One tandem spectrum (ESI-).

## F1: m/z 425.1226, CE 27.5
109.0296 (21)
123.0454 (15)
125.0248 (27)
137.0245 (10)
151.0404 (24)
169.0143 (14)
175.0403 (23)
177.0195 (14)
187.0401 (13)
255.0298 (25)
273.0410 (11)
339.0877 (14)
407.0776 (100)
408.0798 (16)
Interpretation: By mass alone: 125.0248 C6H5O3-, 123.0454 C7H7O2-, 109.0296 C6H5O2-.

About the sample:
Organism listed for the study: Persicaria chinensis
Acquired on: Q Exactive
Title: Reference metabolome of Persicaria chinensis, several tissues, redundant spectra removed
